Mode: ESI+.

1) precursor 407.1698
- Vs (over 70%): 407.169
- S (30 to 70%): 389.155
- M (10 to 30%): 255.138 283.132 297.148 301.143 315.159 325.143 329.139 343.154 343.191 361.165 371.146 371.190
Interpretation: Unknown. RT 381 s.

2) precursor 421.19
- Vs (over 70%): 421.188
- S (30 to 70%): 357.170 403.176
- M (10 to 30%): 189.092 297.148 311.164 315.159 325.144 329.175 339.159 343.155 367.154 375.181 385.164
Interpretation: Not annotated. RT 378 s.

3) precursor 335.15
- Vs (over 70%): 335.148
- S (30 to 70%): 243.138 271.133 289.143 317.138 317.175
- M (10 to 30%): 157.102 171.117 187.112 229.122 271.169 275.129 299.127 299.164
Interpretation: Small ions: 171.117 C13H15+. RT 385 s.

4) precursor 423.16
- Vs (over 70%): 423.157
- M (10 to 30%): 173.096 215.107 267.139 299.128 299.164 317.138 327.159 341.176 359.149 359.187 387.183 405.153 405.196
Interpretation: Likely calcium adduct ion: CaC16H33NO7S+. This scan alone may not settle the call. (p = 0.80). RT 397 s.

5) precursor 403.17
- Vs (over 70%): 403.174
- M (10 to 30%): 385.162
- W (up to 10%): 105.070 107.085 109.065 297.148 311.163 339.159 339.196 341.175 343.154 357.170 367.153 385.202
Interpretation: Likely calcium adduct ion: CaC17H33NO5S+. (p = 0.54). RT 391 s.

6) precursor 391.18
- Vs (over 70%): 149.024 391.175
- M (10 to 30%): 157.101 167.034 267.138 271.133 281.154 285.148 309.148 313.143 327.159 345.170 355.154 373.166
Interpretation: No confident match or formula. RT 391 s.

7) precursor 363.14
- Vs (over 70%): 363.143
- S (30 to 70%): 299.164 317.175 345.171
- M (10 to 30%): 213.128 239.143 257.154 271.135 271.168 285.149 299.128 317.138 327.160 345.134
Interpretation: Unassigned. RT 389 s.

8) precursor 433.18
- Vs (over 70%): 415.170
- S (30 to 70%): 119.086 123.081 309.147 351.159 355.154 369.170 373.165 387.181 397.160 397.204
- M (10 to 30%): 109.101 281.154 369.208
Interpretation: Small ions: 123.081 C8H11O+, 119.086 C9H11+, 109.101 C8H13+. RT 411 s.

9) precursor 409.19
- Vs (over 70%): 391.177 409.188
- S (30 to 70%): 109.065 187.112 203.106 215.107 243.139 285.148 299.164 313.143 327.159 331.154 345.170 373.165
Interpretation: Likely calcium adduct ion: CaC17H36NO5Cl+. (p = 0.63). RT 402 s.

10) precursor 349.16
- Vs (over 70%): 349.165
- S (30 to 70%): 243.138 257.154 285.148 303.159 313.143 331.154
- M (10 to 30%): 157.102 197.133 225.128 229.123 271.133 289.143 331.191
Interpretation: Likely calcium adduct ion: CaC14H31NO4S+. (p = 0.56). RT 392 s.

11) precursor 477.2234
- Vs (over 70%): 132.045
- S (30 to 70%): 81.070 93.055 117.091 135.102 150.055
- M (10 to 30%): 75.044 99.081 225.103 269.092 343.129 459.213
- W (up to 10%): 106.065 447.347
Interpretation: Small ions: 135.102 C6H15O3+, 117.091 C6H13O2+, 106.065 C7H8N+, 99.081 C6H11O+, 93.055 C3H9O3+, 81.070 C6H9+, 75.044 C3H7O2+. RT 398 s.

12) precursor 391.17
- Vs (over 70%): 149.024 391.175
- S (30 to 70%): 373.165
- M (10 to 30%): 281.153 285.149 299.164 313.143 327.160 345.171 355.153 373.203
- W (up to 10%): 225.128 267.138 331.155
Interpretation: Likely calcium adduct ion: CaC16H33NO5S+. (p = 0.53). RT 405 s.

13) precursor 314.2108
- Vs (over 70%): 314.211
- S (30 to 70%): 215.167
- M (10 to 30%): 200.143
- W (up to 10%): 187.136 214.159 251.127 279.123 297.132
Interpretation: Not annotated. RT 372 s.

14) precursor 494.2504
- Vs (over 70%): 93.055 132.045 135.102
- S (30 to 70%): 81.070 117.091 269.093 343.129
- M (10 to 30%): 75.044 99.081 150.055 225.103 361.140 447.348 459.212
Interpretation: Small ions: 135.102 C6H15O3+, 117.091 C6H13O2+, 99.081 C6H11O+, 93.055 C3H9O3+, 81.070 C6H9+, 75.044 C3H7O2+. RT 399 s.

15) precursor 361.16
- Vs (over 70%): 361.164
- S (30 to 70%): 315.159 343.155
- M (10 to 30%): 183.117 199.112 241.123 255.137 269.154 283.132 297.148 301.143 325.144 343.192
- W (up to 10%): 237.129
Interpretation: No confident match or formula. RT 391 s.

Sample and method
Source given for the study: environmental samples
Instrument: Q Exactive
Study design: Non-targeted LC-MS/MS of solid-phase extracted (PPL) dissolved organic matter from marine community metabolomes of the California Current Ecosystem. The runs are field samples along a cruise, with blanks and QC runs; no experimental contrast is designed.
Preparation in this study: Seawater extracted by PPL solid-phase extraction, eluted with 100% methanol; reverse-phase C18 LC-MS/MS on a Q Exactive in positive electrospray mode.
Sample metadata: material: seawater dissolved organic matter; latitude and longitude as deposited: 34.85 N, 121.43 W; method: C18 reverse phase, positive ESI, Q Exactive; extract: PPL solid-phase extraction, methanol elution
Study: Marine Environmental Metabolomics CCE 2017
